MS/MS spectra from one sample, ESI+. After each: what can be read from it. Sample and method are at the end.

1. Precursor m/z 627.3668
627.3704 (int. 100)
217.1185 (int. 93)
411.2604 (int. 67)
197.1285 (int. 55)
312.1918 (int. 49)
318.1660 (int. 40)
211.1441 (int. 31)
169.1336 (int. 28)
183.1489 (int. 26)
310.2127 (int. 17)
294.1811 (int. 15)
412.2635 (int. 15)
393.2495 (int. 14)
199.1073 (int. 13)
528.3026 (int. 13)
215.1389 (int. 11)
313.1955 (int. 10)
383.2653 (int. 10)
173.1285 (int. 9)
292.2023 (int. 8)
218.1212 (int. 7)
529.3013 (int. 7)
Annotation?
Tentatively CCC(C)C(NC(=O)C1CCCN1C(=O)C(N)C(C)C)C(=O)NC(C(=O)N1CCCC1C(=O)NC(C(=O)O)C(C)O)C(C)O or a related isomer (C29H50N6O9, [M+H]+). Class: Polypeptides. (p = 0.52). Retention time: 4.0 min.
Candidates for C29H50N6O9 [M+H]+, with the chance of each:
  CCC(C)C(NC(=O)C1CCCN1C(=O)C(N)C(C)C)C(=O)NC(C(=O)N1CCCC1C(=O)NC(C(=O)O)C(C)O)C(C)O 38%
  CC(C)CC(NC(=O)C1CCCN1C(=O)C(N)C(C)C)C(=O)NC(C(=O)N1CCCC1C(=O)NC(C(=O)O)C(C)O)C(C)O (in silico) 4%
  not listed 58%
Peak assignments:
  627.3704 = precursor
  529.3013 = C28H41N4O6+ (CH10N2O3 lost)
  528.3026 = C24H42N5O8+ (C5H9NO lost)
  215.1389 = C10H19N2O3+
  211.1441 = C11H19N2O2+
  199.1073 = C9H15N2O3+
  197.1285 = C10H17N2O2+
  183.1489 = C10H19N2O+
  173.1285 = C8H17N2O2+
  169.1336 = C9H17N2O+

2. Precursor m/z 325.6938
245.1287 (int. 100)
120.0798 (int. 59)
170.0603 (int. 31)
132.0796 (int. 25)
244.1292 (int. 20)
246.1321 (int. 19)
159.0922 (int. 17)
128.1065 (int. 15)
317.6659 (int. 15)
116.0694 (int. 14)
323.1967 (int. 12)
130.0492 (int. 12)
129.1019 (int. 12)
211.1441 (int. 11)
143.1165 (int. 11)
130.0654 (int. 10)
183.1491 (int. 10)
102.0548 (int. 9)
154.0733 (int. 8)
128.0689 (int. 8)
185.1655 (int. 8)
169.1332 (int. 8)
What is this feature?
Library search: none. No confident formula. Small ions: 116.0694 C5H10NO2+, 102.0548 C4H8NO2+. Retention time: 4.6 min.

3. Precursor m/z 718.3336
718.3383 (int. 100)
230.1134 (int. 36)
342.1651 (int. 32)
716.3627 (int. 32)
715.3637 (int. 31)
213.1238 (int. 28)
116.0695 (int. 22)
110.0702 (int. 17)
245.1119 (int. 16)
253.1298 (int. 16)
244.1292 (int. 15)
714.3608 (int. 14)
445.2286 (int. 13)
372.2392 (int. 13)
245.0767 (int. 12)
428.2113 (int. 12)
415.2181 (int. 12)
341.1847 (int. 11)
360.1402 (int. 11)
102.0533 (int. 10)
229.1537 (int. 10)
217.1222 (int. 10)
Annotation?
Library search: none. No confident formula. Small ions: 116.0695 C5H10NO2+, 102.0533 C4H8NO2+. Retention time: 4.5 min.

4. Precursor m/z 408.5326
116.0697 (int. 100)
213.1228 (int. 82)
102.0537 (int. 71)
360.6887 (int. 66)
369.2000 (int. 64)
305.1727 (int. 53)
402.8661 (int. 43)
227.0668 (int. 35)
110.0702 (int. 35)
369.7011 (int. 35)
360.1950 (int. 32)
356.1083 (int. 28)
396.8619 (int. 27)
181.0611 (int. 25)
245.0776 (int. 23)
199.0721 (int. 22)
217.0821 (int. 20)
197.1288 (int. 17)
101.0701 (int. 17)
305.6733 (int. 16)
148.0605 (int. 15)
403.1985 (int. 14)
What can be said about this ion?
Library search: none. No confident formula. Small ions: 116.0697 C5H10NO2+, 102.0537 C4H8NO2+, 101.0701 C4H9N2O+. Retention time: 4.1 min.

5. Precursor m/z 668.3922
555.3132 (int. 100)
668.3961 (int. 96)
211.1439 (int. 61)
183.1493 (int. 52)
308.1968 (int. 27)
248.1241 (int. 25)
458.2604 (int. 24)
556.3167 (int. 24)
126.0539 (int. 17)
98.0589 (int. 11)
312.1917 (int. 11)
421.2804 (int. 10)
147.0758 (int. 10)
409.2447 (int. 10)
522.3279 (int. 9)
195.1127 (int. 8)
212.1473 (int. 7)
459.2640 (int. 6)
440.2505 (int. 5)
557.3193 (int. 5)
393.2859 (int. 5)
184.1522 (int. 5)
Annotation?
Tentatively CCC(C)C(N)C(=O)N1CCCC1C(=O)N1CCCC1C(=O)NC(CC(C)C)C(=O)NC(C(=O)NC(CCC(N)=O)C(=O)O)C(C)O or a related isomer (C31H53N7O9, [M+H]+). Class: Polypeptides. (p = 0.52). Retention time: 4.5 min.
Candidates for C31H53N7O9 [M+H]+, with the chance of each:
  CCC(C)C(N)C(=O)N1CCCC1C(=O)N1CCCC1C(=O)NC(CC(C)C)C(=O)NC(C(=O)NC(CCC(N)=O)C(=O)O)C(C)O 24%
  not listed 76%
Peak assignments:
  668.3961 = precursor
  522.3279 = C26H44N5O6+
  440.2505 = C20H34N5O6+
  211.1439 = C11H19N2O2+
  195.1127 = C10H15N2O2+
  183.1493 = C10H19N2O+
  147.0758 = C5H11N2O3+
  126.0539 = C6H8NO2+
  98.0589 = C5H8NO+

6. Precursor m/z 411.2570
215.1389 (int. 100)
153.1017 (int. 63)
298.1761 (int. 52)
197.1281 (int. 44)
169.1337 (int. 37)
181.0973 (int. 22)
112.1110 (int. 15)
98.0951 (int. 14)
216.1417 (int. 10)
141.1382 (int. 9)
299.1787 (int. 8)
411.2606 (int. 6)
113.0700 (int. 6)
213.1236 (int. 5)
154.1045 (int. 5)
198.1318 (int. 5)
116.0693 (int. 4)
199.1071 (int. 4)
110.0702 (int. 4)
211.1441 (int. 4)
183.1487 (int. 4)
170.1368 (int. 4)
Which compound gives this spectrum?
C20H35N4O5+; most likely C20H34N4O5 as [M+H]+. No structure assigned. (p = 0.87). Retention time: 4.5 min.
Peak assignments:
  411.2606 = precursor
  215.1389 = C10H19N2O3+
  197.1281 = C10H17N2O2+
  181.0973 = C9H13N2O2+
  169.1337 = C9H17N2O+
  153.1017 = C8H13N2O+
  141.1382 = C8H17N2+
  116.0693 = C5H10NO2+
  113.0700 = C5H9N2O+
  112.1110 = C7H14N+
  98.0951 = C6H12N+

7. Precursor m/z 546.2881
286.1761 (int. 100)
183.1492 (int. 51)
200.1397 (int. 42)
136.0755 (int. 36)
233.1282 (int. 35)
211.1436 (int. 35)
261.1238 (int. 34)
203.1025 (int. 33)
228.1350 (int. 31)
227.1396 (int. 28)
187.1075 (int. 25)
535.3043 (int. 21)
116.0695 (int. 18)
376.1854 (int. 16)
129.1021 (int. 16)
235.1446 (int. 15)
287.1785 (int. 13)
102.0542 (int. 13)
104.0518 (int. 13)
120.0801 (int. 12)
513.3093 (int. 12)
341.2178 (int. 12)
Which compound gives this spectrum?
C27H40N5O7+; most likely C27H39N5O7 as [M+H]+. No structure assigned. A better scan would help confirm this. (p = 0.75). Retention time: 4.5 min.
Peak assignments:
  233.1282 = C13H17N2O2+
  211.1436 = C11H19N2O2+
  203.1025 = C8H15N2O4+
  187.1075 = C8H15N2O3+
  183.1492 = C10H19N2O+
  136.0755 = C8H10NO+
  129.1021 = C6H13N2O+
  116.0695 = C5H10NO2+
  102.0542 = C4H8NO2+

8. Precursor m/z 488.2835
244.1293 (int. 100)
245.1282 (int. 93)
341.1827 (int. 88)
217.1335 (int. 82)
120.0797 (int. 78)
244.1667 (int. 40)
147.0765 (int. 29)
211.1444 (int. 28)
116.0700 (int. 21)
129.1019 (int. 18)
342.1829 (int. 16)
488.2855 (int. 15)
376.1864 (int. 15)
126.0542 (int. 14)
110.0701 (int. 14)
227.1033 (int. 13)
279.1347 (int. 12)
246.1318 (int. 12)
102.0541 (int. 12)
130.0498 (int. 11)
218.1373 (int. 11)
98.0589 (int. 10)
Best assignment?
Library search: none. No confident formula. Small ions: 116.0700 C5H10NO2+, 102.0541 C4H8NO2+. Retention time: 4.3 min.

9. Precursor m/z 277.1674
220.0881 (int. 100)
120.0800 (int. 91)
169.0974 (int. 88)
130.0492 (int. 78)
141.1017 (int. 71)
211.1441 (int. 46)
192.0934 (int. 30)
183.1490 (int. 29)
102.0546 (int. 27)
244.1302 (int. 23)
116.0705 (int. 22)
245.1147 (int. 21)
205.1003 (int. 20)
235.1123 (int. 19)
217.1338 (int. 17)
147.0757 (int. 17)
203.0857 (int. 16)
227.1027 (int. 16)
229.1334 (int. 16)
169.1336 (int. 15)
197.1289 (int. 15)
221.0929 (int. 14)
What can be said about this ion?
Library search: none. No confident formula. Small ions: 116.0705 C5H10NO2+, 102.0546 C4H8NO2+. Retention time: 4.3 min.

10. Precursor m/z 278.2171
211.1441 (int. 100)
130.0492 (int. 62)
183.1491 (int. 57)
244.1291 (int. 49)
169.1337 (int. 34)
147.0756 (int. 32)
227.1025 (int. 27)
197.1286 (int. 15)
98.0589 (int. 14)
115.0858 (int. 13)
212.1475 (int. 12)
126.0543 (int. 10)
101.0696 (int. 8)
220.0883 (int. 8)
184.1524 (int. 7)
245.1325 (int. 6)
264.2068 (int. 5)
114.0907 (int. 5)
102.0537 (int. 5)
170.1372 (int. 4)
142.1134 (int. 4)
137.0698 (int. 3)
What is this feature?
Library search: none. No confident formula. Small ions: 115.0858 C5H11N2O+, 101.0696 C4H9N2O+. Retention time: 4.2 min.

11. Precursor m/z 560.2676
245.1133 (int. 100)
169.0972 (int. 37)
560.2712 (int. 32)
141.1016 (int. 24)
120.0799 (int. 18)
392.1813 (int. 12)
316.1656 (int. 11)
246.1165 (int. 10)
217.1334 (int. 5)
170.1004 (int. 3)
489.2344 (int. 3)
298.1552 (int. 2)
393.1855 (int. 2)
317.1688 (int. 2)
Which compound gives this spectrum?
Likely CC(N)C(=O)N1CCCC1C(=O)NC(Cc1ccccc1)C(=O)N1CCCC1C(=O)NC(CCC(=O)O)C(=O)O or a close isomer (C27H37N5O8, [M+H]+). Class: Polypeptides. (p = 0.78). Retention time: 4.4 min.
Candidates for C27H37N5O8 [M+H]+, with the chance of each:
  CC(N)C(=O)N1CCCC1C(=O)NC(Cc1ccccc1)C(=O)N1CCCC1C(=O)NC(CCC(=O)O)C(=O)O 78%
  not listed 22%
Peak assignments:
  560.2712 = precursor
  217.1334 = C13H17N2O+
  169.0972 = C8H13N2O2+
  141.1016 = C7H13N2O+

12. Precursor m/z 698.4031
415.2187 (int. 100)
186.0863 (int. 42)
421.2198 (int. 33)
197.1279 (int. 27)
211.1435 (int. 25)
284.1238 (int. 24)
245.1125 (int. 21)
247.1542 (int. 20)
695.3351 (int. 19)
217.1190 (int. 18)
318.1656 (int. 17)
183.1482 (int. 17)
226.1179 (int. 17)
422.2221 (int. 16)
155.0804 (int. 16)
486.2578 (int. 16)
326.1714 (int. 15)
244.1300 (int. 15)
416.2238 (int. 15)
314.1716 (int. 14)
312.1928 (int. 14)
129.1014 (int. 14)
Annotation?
C32H56N7O10+; most likely C32H55N7O10 as [M+H]+. No structure assigned. A better scan would help confirm this. (p = 0.73). Retention time: 4.4 min.
Peak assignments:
  226.1179 = C10H16N3O3+
  211.1435 = C11H19N2O2+
  197.1279 = C10H17N2O2+
  186.0863 = C7H12N3O3+
  183.1482 = C10H19N2O+
  155.0804 = C7H11N2O2+
  129.1014 = C6H13N2O+

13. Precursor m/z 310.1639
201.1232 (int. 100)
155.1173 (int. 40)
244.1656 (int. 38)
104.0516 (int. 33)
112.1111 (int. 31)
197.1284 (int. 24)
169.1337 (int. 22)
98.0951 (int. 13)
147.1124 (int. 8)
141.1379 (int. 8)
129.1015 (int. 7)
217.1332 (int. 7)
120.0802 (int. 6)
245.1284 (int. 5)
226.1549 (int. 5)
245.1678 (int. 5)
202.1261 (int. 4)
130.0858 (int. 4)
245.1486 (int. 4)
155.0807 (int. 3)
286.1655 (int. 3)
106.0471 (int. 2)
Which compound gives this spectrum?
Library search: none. No confident formula. Small ions: 141.1379 C8H17N2+, 112.1111 C7H14N+, 98.0951 C6H12N+. Retention time: 4.4 min.

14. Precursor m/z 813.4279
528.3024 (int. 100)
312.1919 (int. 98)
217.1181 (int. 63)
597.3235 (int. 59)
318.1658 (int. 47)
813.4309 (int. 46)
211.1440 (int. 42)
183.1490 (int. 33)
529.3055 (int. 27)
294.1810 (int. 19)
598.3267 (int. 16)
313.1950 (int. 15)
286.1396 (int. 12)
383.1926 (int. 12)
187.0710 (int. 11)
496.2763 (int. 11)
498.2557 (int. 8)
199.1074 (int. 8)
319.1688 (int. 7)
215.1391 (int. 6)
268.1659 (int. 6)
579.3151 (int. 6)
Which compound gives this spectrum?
C36H61N8O13+; most likely C36H60N8O13 as [M+H]+. No structure assigned. A better scan would help confirm this. (p = 0.76). Retention time: 4.5 min.
Peak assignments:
  813.4309 = precursor
  215.1391 = C10H19N2O3+
  211.1440 = C11H19N2O2+
  199.1074 = C9H15N2O3+
  183.1490 = C10H19N2O+

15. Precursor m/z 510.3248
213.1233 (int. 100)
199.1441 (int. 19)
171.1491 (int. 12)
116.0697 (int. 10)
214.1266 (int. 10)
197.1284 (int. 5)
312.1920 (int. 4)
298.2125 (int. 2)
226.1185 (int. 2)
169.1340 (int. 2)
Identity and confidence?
Likely CC(C)C(N)C(=O)NC(C(=O)NC(C(=O)N1CCCC1C(=O)N1CCCC1C(=O)O)C(C)C)C(C)C or a close isomer (C25H43N5O6, [M+H]+). Class: Polypeptides. (p = 0.78). Retention time: 4.2 min.
Candidates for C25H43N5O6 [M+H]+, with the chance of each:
  CC(C)C(N)C(=O)NC(C(=O)NC(C(=O)N1CCCC1C(=O)N1CCCC1C(=O)O)C(C)C)C(C)C 78%
  not listed 22%
Peak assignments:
  312.1920 = C15H26N3O4+
  213.1233 = C10H17N2O3+
  199.1441 = C10H19N2O2+
  197.1284 = C10H17N2O2+
  171.1491 = C9H19N2O+
  116.0697 = C5H10NO2+

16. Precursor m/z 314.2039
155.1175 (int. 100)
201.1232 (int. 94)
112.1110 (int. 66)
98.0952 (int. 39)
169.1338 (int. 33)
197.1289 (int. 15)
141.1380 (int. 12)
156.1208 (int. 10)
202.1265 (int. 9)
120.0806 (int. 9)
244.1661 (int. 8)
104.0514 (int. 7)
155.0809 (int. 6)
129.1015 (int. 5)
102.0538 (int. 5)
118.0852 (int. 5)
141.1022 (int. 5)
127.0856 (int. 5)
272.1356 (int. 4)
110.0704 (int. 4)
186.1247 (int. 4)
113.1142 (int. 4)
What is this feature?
C15H28N3O4+; most likely C15H27N3O4 as [M+H]+. No structure assigned. (p = 0.70). Retention time: 4.4 min.
Peak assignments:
  244.1661 = C11H22N3O3+ (C4H6O lost)
  201.1232 = C9H17N2O3+
  197.1289 = C10H17N2O2+
  169.1338 = C9H17N2O+
  155.1175 = C8H15N2O+
  155.0809 = C7H11N2O2+
  141.1380 = C8H17N2+
  141.1022 = C7H13N2O+
  129.1015 = C6H13N2O+
  127.0856 = C6H11N2O+
  118.0852 = C5H12NO2+
  112.1110 = C7H14N+
  102.0538 = C4H8NO2+
  98.0952 = C6H12N+

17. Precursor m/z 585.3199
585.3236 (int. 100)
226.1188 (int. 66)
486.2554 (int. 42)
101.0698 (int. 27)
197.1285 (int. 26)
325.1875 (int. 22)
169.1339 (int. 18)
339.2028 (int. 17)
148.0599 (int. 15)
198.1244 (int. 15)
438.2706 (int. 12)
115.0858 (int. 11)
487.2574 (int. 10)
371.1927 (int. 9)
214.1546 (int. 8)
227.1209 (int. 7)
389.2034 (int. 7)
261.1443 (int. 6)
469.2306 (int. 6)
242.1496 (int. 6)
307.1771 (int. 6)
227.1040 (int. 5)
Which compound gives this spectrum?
Tentatively CC(C)CC(NC(=O)C(CCC(N)=O)NC(=O)C1CCCN1C(=O)C(N)C(C)C)C(=O)NC(CCC(=O)O)C(=O)O or a related isomer (C26H44N6O9, [M+H]+). Class: Polypeptides. (p = 0.52). Retention time: 4.2 min.
Candidates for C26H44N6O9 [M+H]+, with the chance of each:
  CC(C)CC(NC(=O)C(CCC(N)=O)NC(=O)C1CCCN1C(=O)C(N)C(C)C)C(=O)NC(CCC(=O)O)C(=O)O 22%
  CCC(C)C(NC(=O)C(CCC(N)=O)NC(=O)C1CCCN1C(=O)C(N)C(C)C)C(=O)NC(CCC(=O)O)C(=O)O (in silico) 4%
  not listed 74%
Peak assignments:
  585.3236 = precursor
  486.2554 = C21H36N5O8+ (C5H9NO lost)
  469.2306 = C21H33N4O8+
  371.1927 = C16H27N4O6+
  214.1546 = C10H20N3O2+
  197.1285 = C10H17N2O2+
  169.1339 = C9H17N2O+
  115.0858 = C5H11N2O+
  101.0698 = C4H9N2O+

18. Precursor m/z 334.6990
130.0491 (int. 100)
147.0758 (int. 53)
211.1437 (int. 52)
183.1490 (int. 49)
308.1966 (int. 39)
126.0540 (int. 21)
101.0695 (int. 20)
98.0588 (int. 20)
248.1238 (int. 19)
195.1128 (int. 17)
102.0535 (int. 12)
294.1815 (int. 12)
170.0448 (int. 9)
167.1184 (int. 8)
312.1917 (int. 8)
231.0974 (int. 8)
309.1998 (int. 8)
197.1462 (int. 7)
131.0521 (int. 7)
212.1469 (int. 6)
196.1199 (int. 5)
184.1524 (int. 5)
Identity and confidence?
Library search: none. No confident formula. Small ions: 102.0535 C4H8NO2+, 101.0695 C4H9N2O+. Retention time: 4.5 min.

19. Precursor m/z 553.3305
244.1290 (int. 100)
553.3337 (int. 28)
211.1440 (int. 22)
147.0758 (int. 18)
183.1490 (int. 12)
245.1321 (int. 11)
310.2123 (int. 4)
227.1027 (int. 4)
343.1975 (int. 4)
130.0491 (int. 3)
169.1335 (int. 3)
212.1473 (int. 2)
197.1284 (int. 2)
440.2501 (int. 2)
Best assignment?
Tentatively CC(C)CC(N)C(=O)N1CCCC1C(=O)NC(C(=O)N1CCCC1C(=O)NC(CCC(N)=O)C(=O)O)C(C)C or a related isomer (C26H44N6O7, [M+H]+). (p = 0.54). Retention time: 4.2 min.
Candidates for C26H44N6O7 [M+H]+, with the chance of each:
  CC(C)CC(N)C(=O)N1CCCC1C(=O)NC(C(=O)N1CCCC1C(=O)NC(CCC(N)=O)C(=O)O)C(C)C 54%
  CCC(C)C(N)C(=O)N1CCCC1C(=O)NC(C(=O)N1CCCC1C(=O)NC(CCC(N)=O)C(=O)O)C(C)C (in silico) 7%
  not listed 39%
Peak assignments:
  553.3337 = precursor
  211.1440 = C11H19N2O2+
  183.1490 = C10H19N2O+
  147.0758 = C5H11N2O3+

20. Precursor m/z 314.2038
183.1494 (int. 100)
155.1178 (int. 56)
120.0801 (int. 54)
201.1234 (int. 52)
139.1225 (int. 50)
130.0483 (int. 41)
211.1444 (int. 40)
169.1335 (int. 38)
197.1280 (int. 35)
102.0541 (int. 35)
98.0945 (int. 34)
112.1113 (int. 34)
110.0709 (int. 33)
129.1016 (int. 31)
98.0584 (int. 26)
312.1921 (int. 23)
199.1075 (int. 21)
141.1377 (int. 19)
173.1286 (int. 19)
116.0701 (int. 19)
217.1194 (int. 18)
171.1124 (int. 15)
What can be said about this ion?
C15H28N3O4+; most likely C15H27N3O4 as [M+H]+. No structure assigned. (p = 0.81). Retention time: 4.0 min.
Peak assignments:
  211.1444 = C11H19N2O2+
  201.1234 = C9H17N2O3+
  199.1075 = C9H15N2O3+
  197.1280 = C10H17N2O2+
  183.1494 = C10H19N2O+
  173.1286 = C8H17N2O2+
  171.1124 = C8H15N2O2+
  169.1335 = C9H17N2O+
  155.1178 = C8H15N2O+
  141.1377 = C8H17N2+
  139.1225 = C8H15N2+
  130.0483 = C5H8NO3+
  129.1016 = C6H13N2O+
  116.0701 = C5H10NO2+
  112.1113 = C7H14N+
  110.0709 = C5H8N3+
  102.0541 = C4H8NO2+
  98.0945 = C6H12N+
  98.0584 = C5H8NO+

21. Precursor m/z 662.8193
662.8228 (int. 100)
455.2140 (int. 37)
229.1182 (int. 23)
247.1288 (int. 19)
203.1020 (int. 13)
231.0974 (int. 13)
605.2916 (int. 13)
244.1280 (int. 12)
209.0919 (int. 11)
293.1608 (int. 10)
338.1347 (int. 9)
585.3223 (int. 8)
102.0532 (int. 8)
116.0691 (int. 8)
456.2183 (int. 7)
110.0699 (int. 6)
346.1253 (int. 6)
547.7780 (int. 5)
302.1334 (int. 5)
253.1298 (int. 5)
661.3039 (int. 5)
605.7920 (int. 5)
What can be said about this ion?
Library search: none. No confident formula. Small ions: 116.0691 C5H10NO2+, 102.0532 C4H8NO2+. Retention time: 4.1 min.

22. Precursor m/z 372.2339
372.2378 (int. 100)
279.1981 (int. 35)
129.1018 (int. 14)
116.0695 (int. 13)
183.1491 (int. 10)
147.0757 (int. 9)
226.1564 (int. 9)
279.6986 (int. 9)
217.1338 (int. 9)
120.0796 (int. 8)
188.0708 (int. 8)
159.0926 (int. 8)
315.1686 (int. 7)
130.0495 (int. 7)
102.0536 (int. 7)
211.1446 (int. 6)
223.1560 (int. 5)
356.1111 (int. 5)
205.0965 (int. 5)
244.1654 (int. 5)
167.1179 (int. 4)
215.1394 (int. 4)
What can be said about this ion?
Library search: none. No confident formula. Small ions: 116.0695 C5H10NO2+, 102.0536 C4H8NO2+. Retention time: 4.6 min.

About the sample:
Species: Photorhabdus or Xenorhabdus
Instrument: impact
Preparation in this study: Bacterial cultures grown in two media, extracted with methanol, analysed by LC-MS/MS on a Bruker impact qTOF.
Method: Bruker impact qTOF LC-MS/MS
Extract: methanol
Material: bacterial culture extract
Dataset: PhotoXeno Thai screen
MassIVE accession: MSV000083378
